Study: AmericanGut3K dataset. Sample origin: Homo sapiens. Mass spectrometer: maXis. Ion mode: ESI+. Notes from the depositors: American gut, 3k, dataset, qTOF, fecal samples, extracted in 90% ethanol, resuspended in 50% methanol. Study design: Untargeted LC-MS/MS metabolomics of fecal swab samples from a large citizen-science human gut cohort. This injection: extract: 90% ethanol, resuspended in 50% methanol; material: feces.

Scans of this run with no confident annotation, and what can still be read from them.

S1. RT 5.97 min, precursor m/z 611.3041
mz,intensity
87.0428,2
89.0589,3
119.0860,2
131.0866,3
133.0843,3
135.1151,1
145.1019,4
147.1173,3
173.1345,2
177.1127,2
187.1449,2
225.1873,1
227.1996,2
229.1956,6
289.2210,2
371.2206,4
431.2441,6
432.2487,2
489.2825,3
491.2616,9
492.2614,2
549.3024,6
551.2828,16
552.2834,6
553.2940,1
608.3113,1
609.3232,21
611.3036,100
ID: Tentative composition C29H48NaO12+. A better scan would help confirm this. (p = 0.88).
Annotated peaks: 87.0428 C4H7O2+ | 89.0589 C4H9O2+ | 119.0860 C9H11+ | 145.1019 C11H13+ | 147.1173 C11H15+ | 227.1996 C14H27O2+ | 229.1956 C17H25+ | 371.2206 C21H32NaO4+ | 549.3024 C28H46NaO9+ | 553.2940 C27H46NaO10+ | 611.3036 C29H48NaO12+ precursor

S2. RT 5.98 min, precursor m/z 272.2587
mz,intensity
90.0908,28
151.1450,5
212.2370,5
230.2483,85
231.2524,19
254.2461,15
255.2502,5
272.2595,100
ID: C16H34NO2+; most likely C16H33NO2 as [M+H]+. No structure assigned. A better scan would help confirm this. (p = 0.77).
Annotated peaks: 90.0908 C4H12NO+ | 212.2370 C14H30N+ | 230.2483 C14H32NO+ | 254.2461 C16H32NO+ | 272.2595 C16H34NO2+ precursor
Chance of each structure for C16H33NO2 [M+H]+: N-(3-hydroxybutyl)dodecanamide, CCCCCCCCCCCC(=O)NCCC(C)O: 10% | none of these: 90%

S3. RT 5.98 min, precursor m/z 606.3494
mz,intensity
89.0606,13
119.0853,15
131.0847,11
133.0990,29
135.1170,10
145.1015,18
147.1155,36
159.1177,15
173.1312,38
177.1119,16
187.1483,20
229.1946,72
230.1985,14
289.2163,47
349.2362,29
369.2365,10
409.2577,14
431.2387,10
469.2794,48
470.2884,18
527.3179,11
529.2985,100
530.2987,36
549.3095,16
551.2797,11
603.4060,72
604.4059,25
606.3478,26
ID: Tentative composition C29H52NO12+. A better scan would help confirm this. (p = 0.78).
Annotated peaks: 119.0853 C9H11+ | 131.0847 C10H11+ | 135.1170 C10H15+ | 145.1015 C11H13+ | 147.1155 C11H15+ | 173.1312 C13H17+ | 187.1483 C14H19+ | 229.1946 C17H25+ | 289.2163 C19H29O2+ | 349.2362 C21H33O4+ | 409.2577 C23H37O6+ | 469.2794 C25H41O8+ | 470.2884 C28H40NO5+ | 527.3179 C28H47O9+ | 529.2985 C27H45O10+ | 606.3478 C29H52NO12+ precursor

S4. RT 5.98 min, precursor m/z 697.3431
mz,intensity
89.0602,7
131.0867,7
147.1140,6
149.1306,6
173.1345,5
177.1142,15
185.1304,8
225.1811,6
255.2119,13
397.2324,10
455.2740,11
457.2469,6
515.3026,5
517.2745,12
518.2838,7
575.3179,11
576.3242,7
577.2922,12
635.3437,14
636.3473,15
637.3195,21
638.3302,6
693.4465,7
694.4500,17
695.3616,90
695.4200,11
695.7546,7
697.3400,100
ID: Tentative composition C33H54NaO14+. A better scan would help confirm this.

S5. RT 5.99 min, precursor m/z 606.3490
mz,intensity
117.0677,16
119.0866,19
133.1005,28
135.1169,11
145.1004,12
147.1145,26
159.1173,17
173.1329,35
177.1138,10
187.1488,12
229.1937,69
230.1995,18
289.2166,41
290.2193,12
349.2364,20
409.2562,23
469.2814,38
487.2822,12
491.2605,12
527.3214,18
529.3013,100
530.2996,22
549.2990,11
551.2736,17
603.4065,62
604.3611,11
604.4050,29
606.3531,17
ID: Tentative composition C29H52NO12+. A better scan would help confirm this. (p = 0.77).
Annotated peaks: 135.1169 C10H15+ | 145.1004 C11H13+ | 159.1173 C12H15+ | 173.1329 C13H17+ | 187.1488 C14H19+ | 229.1937 C17H25+ | 289.2166 C19H29O2+ | 349.2364 C21H33O4+ | 409.2562 C23H37O6+ | 491.2605 C27H39O8+ | 527.3214 C28H47O9+ | 529.3013 C27H45O10+ | 606.3531 C29H52NO12+ precursor

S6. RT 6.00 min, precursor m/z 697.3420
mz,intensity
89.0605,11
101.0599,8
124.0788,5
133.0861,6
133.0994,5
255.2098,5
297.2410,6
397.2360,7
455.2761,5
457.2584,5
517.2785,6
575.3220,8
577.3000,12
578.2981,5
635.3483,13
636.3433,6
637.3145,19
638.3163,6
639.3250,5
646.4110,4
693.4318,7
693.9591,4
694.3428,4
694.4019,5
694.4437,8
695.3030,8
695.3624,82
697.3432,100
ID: Tentative composition C33H54NaO14+. A better scan would help confirm this.

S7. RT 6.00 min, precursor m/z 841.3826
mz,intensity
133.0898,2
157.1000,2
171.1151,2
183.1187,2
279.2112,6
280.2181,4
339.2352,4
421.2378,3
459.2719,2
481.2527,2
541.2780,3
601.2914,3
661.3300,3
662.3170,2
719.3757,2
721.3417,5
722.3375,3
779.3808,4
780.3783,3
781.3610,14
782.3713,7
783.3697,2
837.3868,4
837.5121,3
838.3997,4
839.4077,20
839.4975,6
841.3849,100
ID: Tentative composition C41H54N8NaO10+. A better scan would help confirm this. (p = 0.78).
Annotated peaks: 157.1000 C12H13+ | 279.2112 C21H27+ | 280.2181 C21H28+• | 781.3610 C39H50N8NaO8+ | 783.3697 C40H52N6NaO9+ | 841.3849 C41H54N8NaO10+ precursor

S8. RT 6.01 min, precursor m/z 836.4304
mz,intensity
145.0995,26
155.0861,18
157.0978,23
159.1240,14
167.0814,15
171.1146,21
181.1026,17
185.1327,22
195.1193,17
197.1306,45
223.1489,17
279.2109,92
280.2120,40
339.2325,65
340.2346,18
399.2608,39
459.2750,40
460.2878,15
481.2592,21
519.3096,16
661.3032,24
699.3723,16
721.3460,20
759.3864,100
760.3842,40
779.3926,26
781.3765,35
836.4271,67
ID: Tentative composition C39H66NO18+. This ion alone may not settle the call. (p = 0.54).
Annotated peaks: 155.0861 C12H11+ | 185.1327 C14H17+ | 223.1489 C17H19+ | 279.2109 C21H27+ | 339.2325 C23H31O2+ | 399.2608 C21H37NO6+• | 459.2750 C27H39O6+ | 460.2878 C23H42NO8+ | 661.3032 C31H49O15+ | 721.3460 C37H53O14+ | 759.3864 C33H61NO18+• | 760.3842 C37H60O16+• | 779.3926 C36H61NO17+• | 836.4271 C39H66NO18+ precursor

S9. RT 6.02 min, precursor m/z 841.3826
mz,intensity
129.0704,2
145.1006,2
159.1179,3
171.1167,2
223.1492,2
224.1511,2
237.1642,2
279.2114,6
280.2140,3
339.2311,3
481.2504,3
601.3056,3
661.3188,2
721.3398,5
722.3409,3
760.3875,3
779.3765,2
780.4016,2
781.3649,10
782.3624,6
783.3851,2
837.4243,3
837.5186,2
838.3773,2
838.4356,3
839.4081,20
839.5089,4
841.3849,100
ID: Tentative composition C41H54N8NaO10+. A better scan would help confirm this. (p = 0.77).
Annotated peaks: 129.0704 C10H9+ | 145.1006 C11H13+ | 171.1167 C13H15+ | 224.1511 C10H18N5O+ | 237.1642 C18H21+ | 279.2114 C21H27+ | 339.2311 C23H31O2+ | 782.3624 C40H51N6NaO9+• | 783.3851 C41H51N8O8+ | 841.3849 C41H54N8NaO10+ precursor

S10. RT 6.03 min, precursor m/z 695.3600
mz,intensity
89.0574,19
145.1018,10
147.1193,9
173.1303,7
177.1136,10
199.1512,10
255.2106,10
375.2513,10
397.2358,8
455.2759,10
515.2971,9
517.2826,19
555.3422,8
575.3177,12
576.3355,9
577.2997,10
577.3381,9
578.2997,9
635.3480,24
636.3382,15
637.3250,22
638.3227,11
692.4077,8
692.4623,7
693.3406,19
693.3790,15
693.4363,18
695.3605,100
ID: Tentative composition C36H55O13+. A better scan would help confirm this.

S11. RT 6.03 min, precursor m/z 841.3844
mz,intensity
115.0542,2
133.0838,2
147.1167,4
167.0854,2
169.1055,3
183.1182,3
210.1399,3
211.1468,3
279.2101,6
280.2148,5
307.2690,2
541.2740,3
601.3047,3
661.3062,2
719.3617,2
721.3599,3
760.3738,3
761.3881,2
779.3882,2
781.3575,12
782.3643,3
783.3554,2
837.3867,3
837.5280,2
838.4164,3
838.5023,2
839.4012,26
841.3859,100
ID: Tentative composition C41H54N8NaO10+. A better scan would help confirm this.

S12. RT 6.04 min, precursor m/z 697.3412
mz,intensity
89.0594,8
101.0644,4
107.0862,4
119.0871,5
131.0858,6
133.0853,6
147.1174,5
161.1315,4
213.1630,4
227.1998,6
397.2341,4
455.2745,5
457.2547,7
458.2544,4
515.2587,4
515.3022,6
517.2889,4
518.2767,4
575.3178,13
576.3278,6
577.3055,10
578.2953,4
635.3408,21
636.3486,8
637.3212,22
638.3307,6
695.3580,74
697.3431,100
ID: Tentative composition C33H54NaO14+. A better scan would help confirm this.

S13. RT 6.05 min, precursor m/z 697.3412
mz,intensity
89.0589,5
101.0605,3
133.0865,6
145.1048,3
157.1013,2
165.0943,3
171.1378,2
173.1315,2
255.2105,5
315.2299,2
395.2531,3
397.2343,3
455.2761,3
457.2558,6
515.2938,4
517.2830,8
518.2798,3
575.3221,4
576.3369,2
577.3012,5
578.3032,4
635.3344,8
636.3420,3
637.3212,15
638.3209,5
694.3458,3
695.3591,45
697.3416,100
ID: Tentative composition C33H54NaO14+. A better scan would help confirm this.

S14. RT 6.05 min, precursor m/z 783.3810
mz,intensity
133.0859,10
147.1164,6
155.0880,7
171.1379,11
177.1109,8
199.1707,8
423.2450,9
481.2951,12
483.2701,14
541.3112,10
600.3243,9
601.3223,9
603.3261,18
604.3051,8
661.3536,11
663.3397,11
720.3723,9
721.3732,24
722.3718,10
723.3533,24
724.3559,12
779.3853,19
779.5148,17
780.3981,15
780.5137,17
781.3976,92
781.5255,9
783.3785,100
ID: Low-mass fragments fit 147.1164 C11H15+.

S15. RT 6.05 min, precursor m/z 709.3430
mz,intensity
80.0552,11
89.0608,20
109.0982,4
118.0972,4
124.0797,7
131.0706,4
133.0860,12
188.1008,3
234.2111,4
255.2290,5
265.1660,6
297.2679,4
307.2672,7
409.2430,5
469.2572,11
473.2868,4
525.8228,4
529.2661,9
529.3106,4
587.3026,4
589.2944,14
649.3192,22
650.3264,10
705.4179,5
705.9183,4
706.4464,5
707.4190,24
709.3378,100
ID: Tentative composition C34H54NaO14+. A better scan would help confirm this.

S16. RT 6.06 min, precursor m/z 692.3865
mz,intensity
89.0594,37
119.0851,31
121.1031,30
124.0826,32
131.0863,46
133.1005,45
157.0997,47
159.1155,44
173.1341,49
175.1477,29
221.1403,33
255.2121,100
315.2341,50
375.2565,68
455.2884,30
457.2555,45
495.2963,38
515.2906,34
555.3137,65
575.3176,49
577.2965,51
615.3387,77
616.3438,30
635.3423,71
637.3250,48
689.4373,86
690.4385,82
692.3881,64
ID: Tentative composition C33H58NO14+. A better scan would help confirm this. (p = 0.74).
Annotated peaks: 89.0594 C4H9O2+ | 119.0851 C9H11+ | 131.0863 C10H11+ | 159.1155 C12H15+ | 175.1477 C13H19+ | 221.1403 C13H19NO2+• | 375.2565 C26H33NO+• | 455.2884 C24H41NO7+• | 495.2963 C27H43O8+ | 555.3137 C29H47O10+ | 575.3176 C32H47O9+ | 577.2965 C31H45O10+ | 615.3387 C31H51O12+ | 637.3250 C29H51NO14+• | 692.3881 C33H58NO14+ precursor

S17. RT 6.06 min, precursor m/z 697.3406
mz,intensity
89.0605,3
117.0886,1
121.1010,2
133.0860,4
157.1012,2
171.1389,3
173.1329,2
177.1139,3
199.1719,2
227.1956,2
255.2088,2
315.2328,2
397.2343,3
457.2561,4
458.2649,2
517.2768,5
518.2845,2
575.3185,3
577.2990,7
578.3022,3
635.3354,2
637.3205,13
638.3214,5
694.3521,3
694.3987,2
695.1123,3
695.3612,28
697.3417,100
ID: Tentative composition C33H54NaO14+. A better scan would help confirm this. (p = 0.80).
Annotated peaks: 89.0605 C4H9O2+ | 121.1010 C9H13+ | 157.1012 C12H13+ | 173.1329 C13H17+ | 315.2328 C21H31O2+ | 397.2343 C23H34NaO4+ | 457.2561 C25H38NaO6+ | 517.2768 C27H42NaO8+ | 578.3022 C29H47NaO10+• | 635.3354 C32H52NaO11+ | 697.3417 C33H54NaO14+ precursor

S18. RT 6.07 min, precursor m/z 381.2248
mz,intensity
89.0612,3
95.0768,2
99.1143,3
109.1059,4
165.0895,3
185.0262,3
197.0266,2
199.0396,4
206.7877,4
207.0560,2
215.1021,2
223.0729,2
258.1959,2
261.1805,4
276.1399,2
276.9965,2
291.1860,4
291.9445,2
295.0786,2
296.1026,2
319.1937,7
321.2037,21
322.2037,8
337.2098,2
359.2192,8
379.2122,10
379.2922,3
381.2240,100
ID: Tentative composition C19H34NaO6+.

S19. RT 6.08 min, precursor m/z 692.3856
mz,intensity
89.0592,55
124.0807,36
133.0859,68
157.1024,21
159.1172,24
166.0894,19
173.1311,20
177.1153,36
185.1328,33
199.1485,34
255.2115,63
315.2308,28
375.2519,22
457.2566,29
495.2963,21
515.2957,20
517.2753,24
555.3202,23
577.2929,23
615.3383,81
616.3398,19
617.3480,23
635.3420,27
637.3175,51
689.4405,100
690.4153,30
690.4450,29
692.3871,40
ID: Tentative composition C33H58NO14+. A better scan would help confirm this. (p = 0.79).
Annotated peaks: 89.0592 C4H9O2+ | 159.1172 C12H15+ | 173.1311 C13H17+ | 185.1328 C14H17+ | 199.1485 C15H19+ | 255.2115 C19H27+ | 315.2308 C21H31O2+ | 375.2519 C23H35O4+ | 495.2963 C27H43O8+ | 615.3383 C31H51O12+ | 617.3480 C31H53O12+ | 692.3871 C33H58NO14+ precursor
